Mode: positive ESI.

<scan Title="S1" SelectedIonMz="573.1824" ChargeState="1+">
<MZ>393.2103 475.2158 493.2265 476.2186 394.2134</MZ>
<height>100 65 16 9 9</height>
<ann>"C16H34NaO9+ (C4H4O6S lost)" "C20H36NaO11+ (H2O4S lost)" "C20H38NaO12+ (SO3 lost)" "" ""</ann>
</scan>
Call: Tentative composition C20H38NaO15S+. Observed at 2.4 min.
Chance of each structure for C20H38O15S [M+Na]+: O=C(CCC(=O)OS(=O)(=O)O)OCCOCCOCCOCCOCCOCCOCCOCCO (in silico): 8%; O=C(O)CCC(=O)OCCOCCOCCOCCOCCOCCOCCOCCOS(=O)(=O)O (in silico): 6%; something else: 86%

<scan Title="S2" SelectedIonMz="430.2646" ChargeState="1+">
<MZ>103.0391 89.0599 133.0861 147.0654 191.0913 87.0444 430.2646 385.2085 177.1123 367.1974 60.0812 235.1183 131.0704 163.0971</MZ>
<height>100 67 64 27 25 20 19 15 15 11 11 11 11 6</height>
<ann>"C4H7O3+" "C4H9O2+" "" "C6H11O4+" "C8H15O5+" "C4H7O2+" "C18H40NO10+ (precursor)" "C16H33O10+ (C2H7N lost)" "" "C16H31O9+ (C2H9NO lost)" "" "C10H19O6+ (C8H21NO4 lost)" "C6H11O3+" "C7H15O4+"</ann>
</scan>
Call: Tentatively CCOC(=O)COCCOCCOCCOCCOCCOCCOCCO (C18H36O10, [M+NH4]+). Likely class: Carboxylic acids and derivatives. Observed at 2.4 min.
Chance of each structure for C18H36O10 [M+NH4]+: CCOC(=O)COCCOCCOCCOCCOCCOCCOCCO: 68%; COC(=O)CCOCCOCCOCCOCCOCCOCCOCCO: 5%; something else: 27%

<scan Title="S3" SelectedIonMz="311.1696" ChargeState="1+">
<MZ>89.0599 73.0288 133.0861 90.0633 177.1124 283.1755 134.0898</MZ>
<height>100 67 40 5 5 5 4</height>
<ann>"C4H9O2+" "C3H5O2+" "" "" "" "C12H27O7+ (CO lost)" ""</ann>
</scan>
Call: Likely O=COCCOCCOCCOCCOCCOCCO (C13H26O8, [M+H]+). Likely class: Carboxylic acids and derivatives. Observed at 2.4 min.
Chance of each structure for C13H26O8 [M+H]+: O=COCCOCCOCCOCCOCCOCCO: 71%; O=C(O)CCOCCOCCOCCOCCOCCO: 3%; something else: 26%

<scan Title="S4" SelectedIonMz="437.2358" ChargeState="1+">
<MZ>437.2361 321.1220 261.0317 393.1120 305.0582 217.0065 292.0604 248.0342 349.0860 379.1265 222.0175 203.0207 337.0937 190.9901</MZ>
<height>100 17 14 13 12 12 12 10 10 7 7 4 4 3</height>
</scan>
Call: Tentative composition C18H38NaO10+. Another ion of the same compound would help confirm this. Observed at 2.4 min.

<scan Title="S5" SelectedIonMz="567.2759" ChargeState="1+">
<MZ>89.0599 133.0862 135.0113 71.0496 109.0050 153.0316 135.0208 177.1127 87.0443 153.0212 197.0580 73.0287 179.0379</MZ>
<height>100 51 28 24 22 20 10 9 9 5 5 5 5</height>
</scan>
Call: Fragments with one fitting formula: 89.0599 C4H9O2+, 87.0443 C4H7O2+, 71.0496 C4H7O+. No formula scored well. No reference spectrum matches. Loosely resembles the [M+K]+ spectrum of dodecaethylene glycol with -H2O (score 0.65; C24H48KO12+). Observed at 2.5 min.

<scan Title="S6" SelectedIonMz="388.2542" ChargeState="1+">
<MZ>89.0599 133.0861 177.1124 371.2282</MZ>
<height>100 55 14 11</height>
<ann>"C4H9O2+" "" "" "C16H35O9+ (NH3 lost)"</ann>
</scan>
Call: Likely Octaethylene glycol, OCCOCCOCCOCCOCCOCCOCCOCCO (C16H34O9, [M+NH4]+). Observed at 2.5 min.
Chance of each structure for C16H34O9 [M+NH4]+: Octaethylene glycol, OCCOCCOCCOCCOCCOCCOCCOCCO: 79%; something else: 21%

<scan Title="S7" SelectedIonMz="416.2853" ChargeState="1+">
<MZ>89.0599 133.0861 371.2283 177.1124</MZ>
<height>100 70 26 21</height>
<ann>"C4H9O2+" "" "C16H35O9+ (C2H7N lost)" ""</ann>
</scan>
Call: Ion C18H42NO9+, likely [M+NH4]+ of C18H38O9; structure open. Likely class: Organooxygen compounds. Observed at 2.5 min.
Chance of each structure for C18H38O9 [M+NH4]+: 3,6,9,12,15,18,21,24-octaoxahexacosan-1-ol, CCOCCOCCOCCOCCOCCOCCOCCOCCO: 41%; something else: 59%

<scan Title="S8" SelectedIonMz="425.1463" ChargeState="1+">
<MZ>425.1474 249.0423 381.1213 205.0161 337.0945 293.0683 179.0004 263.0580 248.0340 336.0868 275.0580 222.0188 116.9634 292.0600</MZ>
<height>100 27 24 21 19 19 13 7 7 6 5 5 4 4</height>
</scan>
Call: Probably not a sample metabolite as such: iron adduct ion, FeC17H32NO6Na+. Observed at 2.5 min.

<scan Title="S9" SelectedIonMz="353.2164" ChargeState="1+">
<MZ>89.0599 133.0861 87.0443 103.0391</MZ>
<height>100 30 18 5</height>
<ann>"C4H9O2+" "" "C4H7O2+" "C4H7O3+"</ann>
</scan>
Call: Composition C16H33O8+; not identified further. Observed at 2.5 min.
Chance of each structure: Octaethylene glycol, OCCOCCOCCOCCOCCOCCOCCOCCO as [M+H-H2O]+: 40%; 1,4,7,10,13,16,19,22-octaoxacyclotetracosane, C1COCCOCCOCCOCCOCCOCCOCCO1 as [M+H]+: 39%; something else: 21%

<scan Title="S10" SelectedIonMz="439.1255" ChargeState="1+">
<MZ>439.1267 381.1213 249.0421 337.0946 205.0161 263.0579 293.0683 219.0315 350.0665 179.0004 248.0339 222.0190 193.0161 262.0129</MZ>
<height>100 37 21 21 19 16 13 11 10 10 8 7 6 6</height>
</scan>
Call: Losses from the precursor: C6H10O4 to 293.0683. No formula scored well. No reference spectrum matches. Observed at 2.5 min.

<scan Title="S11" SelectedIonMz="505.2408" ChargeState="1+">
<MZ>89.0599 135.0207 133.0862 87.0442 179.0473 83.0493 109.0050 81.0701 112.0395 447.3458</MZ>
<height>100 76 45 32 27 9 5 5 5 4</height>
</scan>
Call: Formula candidates: C25H38NaO9+ (score 0.61, explains 85%); C22H42KO10+ (score 0.12, explains 85%). Top candidate: [M+Na]+ of C25H38O9. Assuming C25H38NaO9+: fragments: 179.0473 C11H8NaO+, 89.0599 C4H9O2+, 87.0442 C4H7O2+, 83.0493 C5H7O+, 81.0701 C6H9+. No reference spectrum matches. Observed at 2.5 min.

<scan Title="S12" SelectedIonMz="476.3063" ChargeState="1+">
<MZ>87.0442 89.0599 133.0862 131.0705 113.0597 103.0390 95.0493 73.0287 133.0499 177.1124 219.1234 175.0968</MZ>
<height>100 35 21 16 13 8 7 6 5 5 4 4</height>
<ann>"C4H7O2+" "C4H9O2+" "" "C6H11O3+" "C6H9O2+" "C4H7O3+" "C6H7O+" "C3H5O2+" "C5H9O4+" "" "C10H19O5+" "C8H15O4+"</ann>
</scan>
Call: Likely decaethylene glycol, OCCOCCOCCOCCOCCOCCOCCOCCOCCOCCO (C20H42O11, [M+NH4]+). Likely class: Organooxygen compounds. Observed at 2.5 min.
Chance of each structure for C20H42O11 [M+NH4]+: decaethylene glycol, OCCOCCOCCOCCOCCOCCOCCOCCOCCOCCO: 72%; COC(COCCOCCOCCOCCOCCOCCOCCOCCO)OC: 3%; something else: 25%

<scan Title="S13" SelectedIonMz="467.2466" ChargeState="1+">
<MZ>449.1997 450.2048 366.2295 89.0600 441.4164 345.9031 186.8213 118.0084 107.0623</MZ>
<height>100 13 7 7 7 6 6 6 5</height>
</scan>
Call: Tentative composition C19H40NaO11+. Another ion of the same compound would help confirm this. Observed at 2.5 min.

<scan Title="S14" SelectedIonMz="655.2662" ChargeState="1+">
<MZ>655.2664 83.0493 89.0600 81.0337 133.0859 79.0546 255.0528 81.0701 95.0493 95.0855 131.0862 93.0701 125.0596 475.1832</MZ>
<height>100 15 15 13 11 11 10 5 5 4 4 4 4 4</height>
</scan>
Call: Fragments with one fitting formula: 131.0862 C10H11+, 125.0596 C7H9O2+, 95.0855 C7H11+, 95.0493 C6H7O+, 93.0701 C7H9+, 89.0600 C4H9O2+, 83.0493 C5H7O+, 81.0701 C6H9+, 81.0337 C5H5O+, 79.0546 C6H7+. No formula scored well. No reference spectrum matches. Observed at 2.5 min.

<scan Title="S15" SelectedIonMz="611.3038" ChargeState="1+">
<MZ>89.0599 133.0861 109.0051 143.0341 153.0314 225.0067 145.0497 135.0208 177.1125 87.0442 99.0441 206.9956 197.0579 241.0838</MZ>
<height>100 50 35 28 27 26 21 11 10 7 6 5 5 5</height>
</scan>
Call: Fragments with one fitting formula: 145.0497 C6H9O4+, 143.0341 C6H7O4+, 99.0441 C5H7O2+, 89.0599 C4H9O2+, 87.0442 C4H7O2+. No formula scored well. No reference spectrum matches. Observed at 2.5 min.

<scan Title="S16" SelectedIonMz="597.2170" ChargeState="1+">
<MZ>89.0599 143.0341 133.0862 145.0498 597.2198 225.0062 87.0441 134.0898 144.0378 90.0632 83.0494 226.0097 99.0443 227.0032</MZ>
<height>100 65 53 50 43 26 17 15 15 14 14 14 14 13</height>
<ann>"C4H9O2+" "C6H7O4+" "" "C6H9O4+" "C28H37O14+ (precursor)" "" "C4H7O2+" "" "" "" "C5H7O+" "" "C5H7O2+" "C5H7O10+"</ann>
</scan>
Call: Tentative composition C28H37O14+. This spectrum alone may not be enough to confirm it. Observed at 2.6 min.

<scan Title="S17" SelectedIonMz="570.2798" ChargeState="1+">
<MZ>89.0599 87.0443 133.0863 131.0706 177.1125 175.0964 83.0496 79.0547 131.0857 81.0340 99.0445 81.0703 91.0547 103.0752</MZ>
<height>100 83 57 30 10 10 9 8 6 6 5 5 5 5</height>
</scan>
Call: Fragments with one fitting formula: 131.0857 C10H11+, 131.0706 C6H11O3+, 99.0445 C5H7O2+, 89.0599 C4H9O2+, 87.0443 C4H7O2+, 83.0496 C5H7O+, 81.0703 C6H9+, 81.0340 C5H5O+, 79.0547 C6H7+. No formula scored well. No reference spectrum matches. Observed at 2.6 min.

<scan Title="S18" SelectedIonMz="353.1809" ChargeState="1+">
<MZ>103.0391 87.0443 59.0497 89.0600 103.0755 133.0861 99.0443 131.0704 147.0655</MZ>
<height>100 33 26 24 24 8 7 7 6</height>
<ann>"C4H7O3+" "C4H7O2+" "C3H7O+" "C4H9O2+" "C5H11O2+" "" "C5H7O2+" "C6H11O3+" "C6H11O4+"</ann>
</scan>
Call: Ion C15H29O9+, likely [M+H]+ of C15H28O9; structure open. Observed at 2.6 min.
Chance of each structure for C15H28O9 [M+H]+: O=C1COCCOCCOCCOCCOCCOCCOCO1 (in silico): 15%; something else: 85%

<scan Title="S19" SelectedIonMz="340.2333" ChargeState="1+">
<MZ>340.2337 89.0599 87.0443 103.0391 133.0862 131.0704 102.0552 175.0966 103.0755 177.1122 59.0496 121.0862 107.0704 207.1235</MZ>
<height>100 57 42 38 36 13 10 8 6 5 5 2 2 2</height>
<ann>"C15H34NO7+ (precursor)" "C4H9O2+" "C4H7O2+" "C4H7O3+" "" "C6H11O3+" "C4H8NO2+" "C8H15O4+ (C7H19NO3 lost)" "C5H11O2+" "" "C3H7O+" "C5H13O3+" "C4H11O3+" "C9H19O5+ (C6H15NO2 lost)"</ann>
</scan>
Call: Tentative composition C15H34NO7+. Another ion of the same compound would help confirm this. Observed at 2.6 min.

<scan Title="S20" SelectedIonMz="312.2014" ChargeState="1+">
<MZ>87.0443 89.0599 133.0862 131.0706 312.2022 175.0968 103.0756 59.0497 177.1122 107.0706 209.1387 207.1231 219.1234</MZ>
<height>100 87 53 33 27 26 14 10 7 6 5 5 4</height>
<ann>"C4H7O2+" "C4H9O2+" "" "C6H11O3+ (C7H19NO4 lost)" "C13H30NO7+ (precursor)" "" "C5H11O2+" "C3H7O+" "" "C4H11O3+" "C9H21O5+ (C4H9NO2 lost)" "C9H19O5+ (C4H11NO2 lost)" "C10H19O5+ (C3H11NO2 lost)"</ann>
</scan>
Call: Ion C13H30NO7+, likely [M+NH4]+ of C13H26O7; structure open. Observed at 2.6 min.
Chance of each structure for C13H26O7 [M+NH4]+: COCCOCCOCCOCCOCCC(=O)OC: 29%; OCCOCCOCCOCCOCCOCC1CO1: 4%; COCCOCCOCCOCCOCCOCC=O: 4%; something else: 63%

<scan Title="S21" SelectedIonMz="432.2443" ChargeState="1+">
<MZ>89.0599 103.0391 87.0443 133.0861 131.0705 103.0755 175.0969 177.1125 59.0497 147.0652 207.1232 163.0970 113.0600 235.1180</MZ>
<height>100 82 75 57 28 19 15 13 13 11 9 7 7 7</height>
<ann>"C4H9O2+" "C4H7O3+" "C4H7O2+" "" "C6H11O3+" "C5H11O2+" "C8H15O4+" "" "C3H7O+" "C6H11O4+" "C9H19O5+" "C7H15O4+" "C6H9O2+" "C10H19O6+ (C7H19NO5 lost)"</ann>
</scan>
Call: Tentative composition C17H38NO11+. Observed at 2.6 min.
Chance of each structure for C17H34O11 [M+NH4]+: O=C(O)OCCOCCOCCOCCOCCOCCOCCOCCO: 49%; something else: 51%

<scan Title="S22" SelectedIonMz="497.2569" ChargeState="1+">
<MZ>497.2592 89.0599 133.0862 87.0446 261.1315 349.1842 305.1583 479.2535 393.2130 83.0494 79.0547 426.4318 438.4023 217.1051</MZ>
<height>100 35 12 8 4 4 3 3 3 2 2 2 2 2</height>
<ann>"C20H42NaO12+ (precursor)" "C4H9O2+" "" "C4H7O2+" "C10H22NaO6+" "C14H30NaO8+ (C6H12O4 lost)" "C12H26NaO7+ (C8H16O5 lost)" "" "C18H33O9+ (C2H9NaO3 lost)" "C5H7O+" "C6H7+" "" "" "C8H18NaO5+"</ann>
</scan>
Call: Tentative composition C20H42NaO12+. Another ion of the same compound would help confirm this. Observed at 2.6 min.

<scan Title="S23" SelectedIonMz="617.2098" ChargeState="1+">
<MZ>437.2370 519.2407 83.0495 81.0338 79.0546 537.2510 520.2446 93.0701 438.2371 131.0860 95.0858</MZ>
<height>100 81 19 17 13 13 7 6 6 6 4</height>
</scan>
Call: Fragments with one fitting formula: 131.0860 C10H11+, 93.0701 C7H9+, 83.0495 C5H7O+, 81.0338 C5H5O+, 79.0546 C6H7+. No formula scored well. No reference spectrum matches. Observed at 2.6 min.

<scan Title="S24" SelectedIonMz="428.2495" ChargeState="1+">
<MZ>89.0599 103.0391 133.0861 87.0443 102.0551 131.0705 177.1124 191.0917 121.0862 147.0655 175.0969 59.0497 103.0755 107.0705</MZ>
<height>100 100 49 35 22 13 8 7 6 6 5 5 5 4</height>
<ann>"C4H9O2+" "C4H7O3+" "" "C4H7O2+" "" "C6H11O3+" "" "C8H15O5+" "C5H13O3+" "C6H11O4+" "C8H15O4+" "C3H7O+" "C5H11O2+" "C4H11O3+"</ann>
</scan>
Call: Tentative composition C18H38NO10+. Observed at 2.6 min.

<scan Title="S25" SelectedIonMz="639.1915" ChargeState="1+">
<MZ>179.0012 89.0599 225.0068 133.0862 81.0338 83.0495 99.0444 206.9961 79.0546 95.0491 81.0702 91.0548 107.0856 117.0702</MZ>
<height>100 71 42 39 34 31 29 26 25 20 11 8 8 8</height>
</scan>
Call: Fragments with one fitting formula: 117.0702 C9H9+, 107.0856 C8H11+, 99.0444 C5H7O2+, 95.0491 C6H7O+, 91.0548 C7H7+, 89.0599 C4H9O2+, 83.0495 C5H7O+, 81.0702 C6H9+, 81.0338 C5H5O+, 79.0546 C6H7+. No formula scored well. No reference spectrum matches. Observed at 2.6 min.

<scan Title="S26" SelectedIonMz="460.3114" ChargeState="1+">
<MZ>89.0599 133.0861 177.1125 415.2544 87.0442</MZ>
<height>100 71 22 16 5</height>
<ann>"C4H9O2+" "" "" "C18H39O10+ (C2H7N lost)" "C4H7O2+"</ann>
</scan>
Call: Tentatively PEG-10EO, CCOCCOCCOCCOCCOCCOCCOCCOCCOCCO (C20H42O10, [M+NH4]+). Likely class: Organooxygen compounds. Observed at 2.6 min.
Chance of each structure for C20H42O10 [M+NH4]+: PEG-10EO, CCOCCOCCOCCOCCOCCOCCOCCOCCOCCO: 55%; something else: 45%

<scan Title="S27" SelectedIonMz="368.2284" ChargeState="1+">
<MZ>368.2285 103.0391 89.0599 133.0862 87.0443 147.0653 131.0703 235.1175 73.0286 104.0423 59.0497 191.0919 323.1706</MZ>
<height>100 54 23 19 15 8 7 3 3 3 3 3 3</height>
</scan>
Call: Formula candidates: C16H34NO8+ (score 0.73, explains 91%). Assuming C16H34NO8+: peaks explained: 323.1706 C14H27O8+, 235.1175 C10H19O6+, 191.0919 C8H15O5+, 147.0653 C6H11O4+, 131.0703 C6H11O3+, 103.0391 C4H7O3+, 89.0599 C4H9O2+, 87.0443 C4H7O2+, 73.0286 C3H5O2+, 59.0497 C3H7O+. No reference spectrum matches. Observed at 2.6 min.

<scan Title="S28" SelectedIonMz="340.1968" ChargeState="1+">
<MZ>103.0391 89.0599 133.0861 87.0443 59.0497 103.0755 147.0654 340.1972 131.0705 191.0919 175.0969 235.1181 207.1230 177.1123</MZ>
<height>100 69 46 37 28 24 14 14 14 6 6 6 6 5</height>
<ann>"C4H7O3+" "C4H9O2+" "" "C4H7O2+" "C3H7O+" "C5H11O2+" "C6H11O4+ (C8H19NO4 lost)" "C14H30NO8+ (precursor)" "C6H11O3+" "C8H15O5+ (C6H15NO3 lost)" "C8H15O4+ (C6H15NO4 lost)" "C10H19O6+ (C4H11NO2 lost)" "C9H19O5+ (C5H11NO3 lost)" ""</ann>
</scan>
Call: Tentatively 1,4,7,10,13,16,19-heptaoxacyclohenicosan-2-one, O=C1COCCOCCOCCOCCOCCOCCO1 (C14H26O8, [M+NH4]+). Observed at 2.6 min.
Chance of each structure for C14H26O8 [M+NH4]+: 1,4,7,10,13,16,19-heptaoxacyclohenicosan-2-one, O=C1COCCOCCOCCOCCOCCOCCO1: 64%; something else: 36%

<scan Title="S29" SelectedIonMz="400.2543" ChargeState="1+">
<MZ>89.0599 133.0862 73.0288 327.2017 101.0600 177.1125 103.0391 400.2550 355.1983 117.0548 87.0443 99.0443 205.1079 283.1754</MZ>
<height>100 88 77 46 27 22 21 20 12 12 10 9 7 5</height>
<ann>"C4H9O2+" "" "C3H5O2+" "C14H31O8+ (C3H7NO lost)" "C5H9O2+" "" "C4H7O3+" "C17H38NO9+ (precursor)" "" "C5H9O3+" "C4H7O2+" "C5H7O2+" "C9H17O5+ (C8H21NO4 lost)" "C12H27O7+ (C5H11NO2 lost)"</ann>
</scan>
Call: Tentative composition C17H38NO9+. Observed at 2.7 min.
Chance of each structure for C17H34O9 [M+NH4]+: CCOC(=O)CCOCCOCCOCCOCCOCCOCCO: 46%; something else: 54%

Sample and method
Instrument: Q Exactive
Method: C18 RP-UHPLC Q Exactive positive
Run type: blank
Project: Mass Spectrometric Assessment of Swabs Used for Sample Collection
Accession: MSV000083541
